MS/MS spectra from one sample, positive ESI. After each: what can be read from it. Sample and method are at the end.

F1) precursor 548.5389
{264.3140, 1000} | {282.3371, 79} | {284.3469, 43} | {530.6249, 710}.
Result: The ion is C36H70NO2+. A better scan would help confirm this. Much of the strong signal is not assigned to this ion. Eluted at 58.6 min.

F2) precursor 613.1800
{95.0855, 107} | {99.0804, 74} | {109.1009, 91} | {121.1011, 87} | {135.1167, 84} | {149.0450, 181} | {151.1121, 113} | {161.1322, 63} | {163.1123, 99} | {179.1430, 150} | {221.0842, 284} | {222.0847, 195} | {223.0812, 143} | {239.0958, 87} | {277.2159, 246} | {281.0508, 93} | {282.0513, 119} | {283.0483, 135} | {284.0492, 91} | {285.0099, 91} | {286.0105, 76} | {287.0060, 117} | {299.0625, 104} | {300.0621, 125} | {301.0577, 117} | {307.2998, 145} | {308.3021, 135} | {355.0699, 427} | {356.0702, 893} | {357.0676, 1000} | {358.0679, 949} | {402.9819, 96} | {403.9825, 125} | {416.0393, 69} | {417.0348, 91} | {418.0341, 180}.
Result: By mass alone: 163.1123 C11H15O+, 161.1322 C12H17+, 151.1121 C10H15O+, 135.1167 C10H15+, 121.1011 C9H13+, 109.1009 C8H13+, 99.0804 C6H11O+, 95.0855 C7H11+. Eluted at 58.6 min.

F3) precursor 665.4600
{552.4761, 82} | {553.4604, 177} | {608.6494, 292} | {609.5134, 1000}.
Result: Best ion formula, uncertain: C42H64O4P+. What was isolated is the M+2 isotope of that ion. Eluted at 58.6 min.

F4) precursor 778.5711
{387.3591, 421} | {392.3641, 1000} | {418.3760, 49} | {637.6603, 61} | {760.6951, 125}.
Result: The ion is C45H81NO7P+. Class: Glycerophospholipids. A better scan would help confirm this. Estimated probability 0.98. Eluted at 58.7 min.

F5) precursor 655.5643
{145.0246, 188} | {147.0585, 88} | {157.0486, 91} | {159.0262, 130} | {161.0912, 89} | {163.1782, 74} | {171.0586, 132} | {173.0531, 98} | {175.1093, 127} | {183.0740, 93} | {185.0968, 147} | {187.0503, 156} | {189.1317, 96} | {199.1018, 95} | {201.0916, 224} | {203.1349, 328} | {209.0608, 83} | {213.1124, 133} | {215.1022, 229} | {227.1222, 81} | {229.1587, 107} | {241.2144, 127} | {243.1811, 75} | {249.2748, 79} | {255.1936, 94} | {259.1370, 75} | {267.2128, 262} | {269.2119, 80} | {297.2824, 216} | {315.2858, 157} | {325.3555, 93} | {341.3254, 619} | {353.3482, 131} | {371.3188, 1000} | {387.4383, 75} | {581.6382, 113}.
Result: The ion is C43H75O4+. A better scan would help confirm this. Much of the strong signal is not assigned to this ion. Eluted at 58.7 min.

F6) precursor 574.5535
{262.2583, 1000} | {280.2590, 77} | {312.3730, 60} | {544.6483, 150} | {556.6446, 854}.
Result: The ion is C38H72NO2+. A better scan would help confirm this. Much of the strong signal is not assigned to this ion. Eluted at 59.3 min.

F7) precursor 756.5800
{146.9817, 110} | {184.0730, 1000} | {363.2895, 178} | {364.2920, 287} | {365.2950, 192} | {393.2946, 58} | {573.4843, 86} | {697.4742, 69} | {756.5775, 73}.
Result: Best ion formula, uncertain: C43H81NO7P+. What was isolated is the M+2 isotope of that ion. Estimated probability 0.77. Eluted at 59.5 min.

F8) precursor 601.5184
{91.0539, 21} "C7H7+" | {93.0696, 59} "C7H9+" | {95.0853, 274} "C7H11+" | {97.1009, 85} "C7H13+" | {105.0696, 20} "C8H9+" | {107.0853, 68} "C8H11+" | {109.1010, 198} "C8H13+" | {111.1168, 44} "C8H15+" | {119.0855, 29} "C9H11+" | {121.1011, 146} "C9H13+" | {123.1167, 120} "C9H15+" | {133.1012, 44} "C10H13+" | {135.1168, 134} "C10H15+" | {137.1324, 69} "C10H17+" | {147.1168, 42} "C11H15+" | {149.1325, 86} "C11H17+" | {151.1482, 45} "C11H19+" | {161.1324, 48} "C12H17+" | {163.1481, 56} "C12H19+" | {165.1637, 31} "C12H21+" | {175.1480, 47} "C13H19+" | {177.1637, 27} "C13H21+" | {189.1638, 24} "C14H21+" | {236.2370, 26} | {245.2262, 57} "C18H29+" | {247.2420, 44} "C18H31+" | {262.2528, 21} | {263.2370, 153} "C18H31O+" | {264.2686, 151} | {265.2700, 110} | {282.2789, 32} | {339.2890, 22} "C21H39O3+" | {509.4717, 28} "C36H61O+ (loss of C3H8O3)" | {527.4824, 116} "C36H63O2+ (loss of C3H6O2)" | {545.4931, 167} "C36H65O3+ (loss of C3H4O)" | {601.5189, 1000} "precursor".
Result: Ion C39H69O4+, likely [M+H-H2O]+ of C39H70O5; structure open. Estimated probability 0.84. Eluted at 59.5 min.

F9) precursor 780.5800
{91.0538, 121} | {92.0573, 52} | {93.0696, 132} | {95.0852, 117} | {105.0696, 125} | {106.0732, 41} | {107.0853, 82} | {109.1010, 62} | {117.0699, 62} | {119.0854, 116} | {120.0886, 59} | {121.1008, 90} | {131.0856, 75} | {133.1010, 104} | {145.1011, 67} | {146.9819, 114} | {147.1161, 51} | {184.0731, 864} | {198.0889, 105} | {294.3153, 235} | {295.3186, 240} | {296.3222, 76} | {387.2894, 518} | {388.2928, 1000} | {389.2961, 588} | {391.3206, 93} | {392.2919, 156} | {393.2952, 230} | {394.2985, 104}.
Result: Best ion formula, uncertain: C45H81NO7P+. What was isolated is the M+2 isotope of that ion. Estimated probability 0.78. Eluted at 59.6 min.

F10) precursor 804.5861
{294.2989, 41} | {392.3328, 1000} "C28H42N+" | {413.3529, 401} | {418.3725, 121} | {444.3602, 43} "C25H51NO3P+" | {663.6758, 53} | {786.6896, 155}.
Result: The ion is C47H83NO7P+. Class: Glycerophospholipids. A better scan would help confirm this. Estimated probability 0.96. Eluted at 59.7 min.

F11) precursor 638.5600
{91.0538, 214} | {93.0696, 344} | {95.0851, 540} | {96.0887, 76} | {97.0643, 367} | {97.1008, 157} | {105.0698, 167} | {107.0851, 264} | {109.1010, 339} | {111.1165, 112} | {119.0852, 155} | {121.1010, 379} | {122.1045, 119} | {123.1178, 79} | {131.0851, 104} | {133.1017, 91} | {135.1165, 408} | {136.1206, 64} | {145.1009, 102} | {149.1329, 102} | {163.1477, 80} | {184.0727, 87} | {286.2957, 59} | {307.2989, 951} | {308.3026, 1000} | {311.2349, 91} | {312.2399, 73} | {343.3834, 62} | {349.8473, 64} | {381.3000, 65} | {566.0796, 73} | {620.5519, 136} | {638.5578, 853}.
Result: Mass differences fit H2O to 620.5519. By mass alone: 163.1477 C12H19+, 149.1329 C11H17+, 145.1009 C11H13+, 135.1165 C10H15+, 133.1017 C10H13+, 131.0851 C10H11+, 121.1010 C9H13+, 119.0852 C9H11+, 111.1165 C8H15+, 109.1010 C8H13+, 107.0851 C8H11+, 105.0698 C8H9+, 97.1008 C7H13+, 95.0851 C7H11+, 93.0696 C7H9+, 91.0538 C7H7+. Commonly read as 91.0538 (benzyl or tropylium), though other structures fit. Eluted at 59.7 min.

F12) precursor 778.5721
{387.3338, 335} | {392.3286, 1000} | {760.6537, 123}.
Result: The ion is C45H81NO7P+. Class: Glycerophospholipids. A better scan would help confirm this. Estimated probability 0.93. Eluted at 59.7 min.

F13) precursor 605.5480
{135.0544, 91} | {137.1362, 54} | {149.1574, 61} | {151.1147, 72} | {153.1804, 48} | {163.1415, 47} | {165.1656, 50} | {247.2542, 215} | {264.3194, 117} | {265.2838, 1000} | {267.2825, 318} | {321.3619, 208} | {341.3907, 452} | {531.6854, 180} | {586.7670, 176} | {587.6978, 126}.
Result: The ion is C39H73O4+. A better scan would help confirm this. Much of the strong signal is not assigned to this ion. Eluted at 60.0 min.

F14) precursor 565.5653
{281.2953, 229} "C18H37N2+" | {282.2791, 983} "C18H36NO+" | {299.3059, 340} "C18H39N2O+" | {309.3266, 223} "C20H41N2+" | {310.3102, 1000} "C20H40NO+" | {327.3369, 338} "C20H43N2O+".
Result: Likely N-[2-(hexadecanoylamino)ethyl]octadecanamide, CCCCCCCCCCCCCCCCCC(=O)NCCNC(=O)CCCCCCCCCCCCCCC or a close isomer (C36H72N2O2, [M+H]+). Class: Fatty Acyls. Estimated probability 0.73. Eluted at 60.1 min.
Structure candidates for C36H72N2O2 [M+H]+, most likely first: N-[2-(hexadecanoylamino)ethyl]octadecanamide, CCCCCCCCCCCCCCCCCC(=O)NCCNC(=O)CCCCCCCCCCCCCCC: 0.73 | none of these: 0.27

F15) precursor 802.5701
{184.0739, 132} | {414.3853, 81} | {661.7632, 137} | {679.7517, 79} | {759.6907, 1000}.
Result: Best ion formula, uncertain: C45H82NNaO7P+. A better scan would help confirm this. Much of the strong signal is not assigned to this ion. Eluted at 60.6 min.

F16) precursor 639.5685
{91.0538, 171} "C7H7+" | {93.0695, 373} "C7H9+" | {94.0730, 59} | {95.0852, 511} "C7H11+" | {96.0886, 104} | {97.0644, 304} "C6H9O+" | {97.1009, 225} "C7H13+" | {98.1045, 61} | {105.0698, 138} "C8H9+" | {107.0851, 270} "C8H11+" | {109.1008, 300} "C8H13+" | {110.1042, 69} | {111.1166, 91} "C8H15+" | {119.0851, 204} "C9H11+" | {120.0883, 64} | {121.1011, 444} "C9H13+" | {122.1046, 73} | {123.1169, 141} "C9H15+" | {131.0852, 104} "C10H11+" | {133.1011, 124} "C10H13+" | {135.1167, 303} "C10H15+" | {136.1197, 71} | {145.1010, 57} "C11H13+" | {147.1171, 88} "C11H15+" | {149.1327, 106} "C11H17+" | {159.1156, 65} | {163.1476, 74} "C12H19+" | {215.1797, 59} "C16H23+" | {229.1986, 54} | {283.2625, 154} "C18H35O2+" | {307.2992, 964} "C21H39O+" | {308.3025, 1000} | {313.2517, 127} "C22H33O+" | {314.2545, 120} | {622.5629, 302} | {639.5707, 604} "precursor".
Result: Best ion formula, uncertain: C43H75O3+. A better scan would help confirm this. Estimated probability 0.74. Eluted at 60.6 min.

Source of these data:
Organism: Papio anubis
Mass spectrometer: LTQ Orbitrap Velos (Thermo Scientific)
Sample: material: fetal cardiac tissue
Project: MetaboLights MTBLS426 - GNPS Sexual dimorphism in the fetal cardiac response to maternal nutrient restriction.
Repository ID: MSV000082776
